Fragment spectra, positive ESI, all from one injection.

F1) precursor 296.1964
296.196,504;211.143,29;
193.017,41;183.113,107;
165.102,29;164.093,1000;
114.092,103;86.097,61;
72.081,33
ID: By mass alone: 114.092 C6H12NO+, 86.097 C5H12N+. No formula scored well. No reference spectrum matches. Retention time: 4.8 min.

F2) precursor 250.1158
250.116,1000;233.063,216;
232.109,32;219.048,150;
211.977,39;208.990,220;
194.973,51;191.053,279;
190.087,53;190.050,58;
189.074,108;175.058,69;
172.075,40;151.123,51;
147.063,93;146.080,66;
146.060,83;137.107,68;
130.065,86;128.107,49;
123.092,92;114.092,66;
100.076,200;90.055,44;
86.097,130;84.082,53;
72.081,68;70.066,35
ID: The ion is C10H17N3NaO3+. Another ion of the same compound would help confirm this. Retention time: 4.8 min.

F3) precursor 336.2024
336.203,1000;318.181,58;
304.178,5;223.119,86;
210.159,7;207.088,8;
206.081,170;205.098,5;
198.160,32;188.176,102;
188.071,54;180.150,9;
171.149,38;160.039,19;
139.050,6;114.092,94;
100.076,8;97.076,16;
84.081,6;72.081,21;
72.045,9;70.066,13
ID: By mass alone: 114.092 C6H12NO+, 97.076 C5H9N2+, 72.081 C4H10N+, 72.045 C3H6NO+, 70.066 C4H8N+. No formula scored well. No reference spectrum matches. Retention time: 4.8 min.

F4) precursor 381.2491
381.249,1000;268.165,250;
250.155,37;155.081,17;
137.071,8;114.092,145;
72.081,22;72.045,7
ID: By mass alone: 155.081 C7H11N2O2+, 114.092 C6H12NO+, 72.081 C4H10N+. No formula scored well. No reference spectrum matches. Retention time: 4.8 min.

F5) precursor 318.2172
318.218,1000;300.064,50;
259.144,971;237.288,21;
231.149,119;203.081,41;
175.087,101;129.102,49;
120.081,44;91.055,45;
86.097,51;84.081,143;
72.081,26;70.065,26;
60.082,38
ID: Precursor loses C3H9N to 259.144. By mass alone: 129.102 C6H13N2O+, 86.097 C5H12N+, 84.081 C5H10N+. No formula scored well. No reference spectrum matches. Retention time: 4.8 min.

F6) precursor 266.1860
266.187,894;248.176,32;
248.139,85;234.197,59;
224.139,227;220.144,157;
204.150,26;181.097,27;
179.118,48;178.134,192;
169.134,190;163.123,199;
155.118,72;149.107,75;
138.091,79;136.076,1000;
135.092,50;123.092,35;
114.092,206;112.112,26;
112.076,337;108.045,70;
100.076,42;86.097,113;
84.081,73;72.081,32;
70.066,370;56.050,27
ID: Precursor loses C3H6 to 224.139, C2H6O to 220.144. Ranked ion formulas (unconfirmed): C14H24N3O2+, score 0.90. The first would be C14H23N3O2 as [M+H]+. If C14H24N3O2+: fragment formulas: 224.139 C11H18N3O2+, 220.144 C12H18N3O+, 179.118 C10H15N2O+, 178.134 C10H16N3+, 169.134 C9H17N2O+, 163.123 C10H15N2+, 155.118 C8H15N2O+, 149.107 C9H13N2+, 138.091 C8H12NO+, 136.076 C8H10NO+, 135.092 C8H11N2+, 114.092 C6H12NO+, 112.076 C6H10NO+, 108.045 C6H6NO+, 100.076 C5H10NO+, 86.097 C5H12N+, 84.081 C5H10N+, 70.066 C4H8N+. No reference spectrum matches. Retention time: 4.8 min.

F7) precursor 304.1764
304.177,583 <C15H22N5O2+ precursor>;287.150,160;
245.128,1000;244.144,61 <C14H18N3O+ (CH4N2O lost)>;
217.134,132 <C13H17N2O+ (C2H5N3O lost)>;216.149,24;
120.081,21;98.060,28;
60.056,33
ID: Tentatively N=C(N)NCCCC1NC(=O)C(Cc2ccccc2)NC1=O or a related isomer (C15H21N5O2, [M+H]+). Likely class: Carboxylic acids and derivatives. (p = 0.53). Retention time: 4.8 min.
Possible structures for C15H21N5O2 [M+H]+ (probability): N=C(N)NCCCC1NC(=O)C(Cc2ccccc2)NC1=O, p=53%; none of these, p=47%

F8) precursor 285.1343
285.134,1000 <C15H17N4O2+ precursor>;268.108,128 <C15H14N3O2+ (NH3 lost)>;
267.134,67;257.139,257 <C14H17N4O+ (CO lost)>;
249.123,24;240.113,30;
239.176,64;239.129,12;
226.086,21;224.118,17;
212.118,284 <C13H14N3+ (C2H3NO2 lost)>;200.118,12;
175.087,14;166.061,226 <C7H8N3O2+>;
154.086,13;138.066,33 <C6H8N3O+>;
130.065,13;128.107,28;
126.091,151 <C7H12NO+>;120.081,132 <C8H10N+>;
111.056,22;110.072,581 <C5H8N3+>;
98.060,16;95.061,17;
86.097,39 <C5H12N+>;84.081,19;
83.061,40 <C4H7N2+>;82.053,30
ID: Ion C15H17N4O2+, likely [M+H]+ of C15H16N4O2; structure open. Likely class: Carboxylic acids and derivatives. (p = 0.82). Retention time: 4.9 min.
Possible structures (probability): CYCLO(-HIS-PHE), O=C1NC(Cc2cnc[nH]2)C(=O)NC1Cc1ccccc1 as [M+H]+, p=60%; Phe-his, NC(Cc1ccccc1)C(=O)NC(Cc1cnc[nH]1)C(=O)O as [M+H-H2O]+, p=9%; none of these, p=31%

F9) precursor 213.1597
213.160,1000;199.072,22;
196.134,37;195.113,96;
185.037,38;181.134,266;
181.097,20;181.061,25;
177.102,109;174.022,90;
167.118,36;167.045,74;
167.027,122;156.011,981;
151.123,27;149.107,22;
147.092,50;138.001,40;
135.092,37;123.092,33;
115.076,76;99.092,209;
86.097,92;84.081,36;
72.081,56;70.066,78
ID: Ion C11H21N2O2+, likely [M+H]+ of C11H20N2O2; structure open. Retention time: 4.9 min.

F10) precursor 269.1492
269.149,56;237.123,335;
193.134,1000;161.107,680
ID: Precursor loses CH4O to 237.123. By mass alone: 161.107 C10H13N2+. No formula scored well. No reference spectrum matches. Retention time: 4.9 min.

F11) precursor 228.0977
211.108,1000;211.072,63 <C9H11N2O4+ (NH3 lost)>;
196.144,190;196.072,229 <C8H10N3O3+ (CH4O lost)>;
179.118,74;169.097,746 <C8H13N2O2+ (CHNO2 lost)>;
167.082,69 <C8H11N2O2+ (CH3NO2 lost)>;152.082,74 <C7H10N3O+ (C2H4O3 lost)>;
141.102,261 <C7H13N2O+ (C2HNO3 lost)>;135.055,93 <C7H7N2O+ (C2H7NO3 lost)>;
130.086,29;113.107,33;
113.071,24;113.035,157 <C4H5N2O2+>;
86.097,292 <C5H12N+>;85.040,76 <C3H5N2O+>;
84.081,521 <C5H10N+>;72.081,26;
69.070,20
ID: Best ion formula, uncertain: C9H14N3O4+. (p = 0.57). Retention time: 4.9 min.

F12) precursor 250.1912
250.191,211 <C14H24N3O+ precursor>;169.134,78 <C9H17N2O+ (C5H7N lost)>;
120.081,640 <C8H10N+>;114.092,20;
112.076,1000 <C6H10NO+>;94.065,76 <C6H8N+>;
70.066,940 <C4H8N+>
ID: Ion C14H24N3O+, likely [M+H]+ of C14H23N3O; structure open. (p = 0.78). Retention time: 4.9 min.

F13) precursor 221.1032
221.103,230 <C10H13N4O2+ precursor>;203.118,72;
203.081,69;175.123,84;
175.087,36;159.091,53;
137.046,1000 <C5H5N4O+ (C5H8O lost)>;114.091,22;
86.097,57;84.081,38;
72.081,38;70.066,31;
69.070,26
ID: Best ion formula, uncertain: C10H13N4O2+. (p = 0.83). Retention time: 4.9 min.
Possible structures for C10H12N4O2 [M+H]+ (probability): 7-(4-oxopentan-2-yl)-1H-purin-6-one, CC(=O)CC(C)n1cnc2nc[nH]c(=O)c21, p=8%; 9-(4-oxopentan-2-yl)-1H-purin-6-one, CC(=O)CC(C)n1cnc2c(=O)[nH]cnc21, p=5%; none of these, p=87%

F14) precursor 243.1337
243.133,335 <C11H19N2O4+ precursor>;226.163,109;
225.124,122 <C11H17N2O3+ (H2O lost)>;225.104,141;
202.108,475 <C9H16NO4+ (C2H3N lost)>;201.102,105;
193.139,1000;183.113,531 <C9H15N2O2+ (C2H4O2 lost)>;
183.092,123;173.123,117;
166.086,526 <C9H12NO2+ (C2H7NO2 lost)>;165.102,478 <C9H13N2O+ (C2H6O3 lost)>;
148.076,167 <C9H10NO+ (C2H9NO3 lost)>;123.117,281 <C9H15+>;
115.087,166 <C5H11N2O+>;114.092,104 <C6H12NO+>;
102.092,893 <C5H12NO+>;100.076,90 <C5H10NO+>;
98.060,101 <C5H8NO+>;86.097,207 <C5H12N+>;
85.065,229 <C5H9O+>;84.081,491 <C5H10N+>;
81.070,135 <C6H9+>;72.081,184 <C4H10N+>;
72.045,88 <C3H6NO+>;67.055,83 <C5H7+>;
62.061,175 <C2H8NO+>;57.071,209 <C4H9+>
ID: Best ion formula, uncertain: C11H19N2O4+. (p = 0.84). Retention time: 4.9 min.

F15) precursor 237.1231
237.123,1000 <C12H17N2O3+ precursor>;222.100,499 <C11H14N2O3+•>;
219.113,77 <C12H15N2O2+ (H2O lost)>;209.092,31 <C10H13N2O3+ (C2H4 lost)>;
206.105,40;205.097,57 <C11H13N2O2+ (CH4O lost)>;
204.089,180 <C11H12N2O2+•>;193.097,19;
192.125,18;191.118,126 <C11H15N2O+ (CH2O2 lost)>;
191.082,18;187.086,14;
161.107,15;159.091,16;
136.062,20;123.068,23;
71.050,37 <C4H7O+>
ID: Ion C12H17N2O3+, likely [M+H]+ of C12H16N2O3; structure open. (p = 0.85). Retention time: 4.9 min.

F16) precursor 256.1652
256.164,471 <C12H22N3O3+ precursor>;239.139,1000 <C12H19N2O3+ (NH3 lost)>;
238.127,22;238.105,36;
221.129,106 <C12H17N2O2+ (H2O + NH3 lost)>;183.076,146 <C8H11N2O3+ (C4H11N lost)>;
165.066,48;154.086,52 <C8H12NO2+>;
153.065,21;153.052,25;
126.091,21;126.053,37;
86.097,89 <C5H12N+>;84.081,34;
72.081,34;70.066,32
ID: Best ion formula, uncertain: C12H22N3O3+. (p = 0.86). Retention time: 5.0 min.

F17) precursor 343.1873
343.187,765 <C17H23N6O2+ precursor>;326.161,218;
301.166,21;298.166,24;
284.139,1000 <C14H16N6O+•>;283.155,102;
198.160,81;197.103,39;
195.087,31;170.060,45 <C11H8NO+>;
159.092,21;155.081,132 <C7H11N2O2+>;
153.066,119 <C7H9N2O2+>;132.081,49 <C9H10N+>;
130.065,199 <C9H8N+>;115.087,23;
60.056,24
ID: Tentatively NC(N)=NCCCC1NC(=O)C(Cc2c[nH]c3ccccc23)NC1=O or a related isomer (C17H22N6O2, [M+H]+). Likely class: Indoles and derivatives. (p = 0.55). Retention time: 5.0 min.
Possible structures for C17H22N6O2 [M+H]+ (probability): NC(N)=NCCCC1NC(=O)C(Cc2c[nH]c3ccccc23)NC1=O, p=55%; none of these, p=45%

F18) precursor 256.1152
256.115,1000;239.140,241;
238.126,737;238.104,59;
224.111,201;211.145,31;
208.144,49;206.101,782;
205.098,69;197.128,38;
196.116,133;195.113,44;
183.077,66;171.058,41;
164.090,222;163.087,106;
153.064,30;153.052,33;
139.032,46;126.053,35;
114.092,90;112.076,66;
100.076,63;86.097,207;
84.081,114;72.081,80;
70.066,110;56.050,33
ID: By mass alone: 114.092 C6H12NO+, 112.076 C6H10NO+, 100.076 C5H10NO+, 86.097 C5H12N+, 84.081 C5H10N+, 72.081 C4H10N+. No formula scored well. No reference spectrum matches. Retention time: 5.0 min.

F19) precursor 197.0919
197.092,1000 <C9H13N2O3+ precursor>;179.118,591;
179.082,403 <C9H11N2O2+ (H2O lost)>;161.071,112 <C9H9N2O+ (2 H2O lost)>;
151.123,49;151.087,173 <C8H11N2O+ (CH2O2 lost)>;
137.108,14;133.076,25 <C8H9N2+ (CH2O2 + H2O lost)>;
123.092,13;86.097,31;
84.081,14
ID: The ion is C9H13N2O3+. (p = 0.91). Retention time: 5.0 min.
Possible structures for C9H12N2O3 [M+H]+ (probability): O=C(Cc1cnc[nH]1)OCC=CCO (in silico), p=20%; none of these, p=80%

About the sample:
Organism: Caenorhabditis elegans
Mass spectrometer: Q Exactive HF
Genotype: wild type (N2)
Method: MS2 acquisition: top5
Material: spent medium (exo-metabolome)
Project: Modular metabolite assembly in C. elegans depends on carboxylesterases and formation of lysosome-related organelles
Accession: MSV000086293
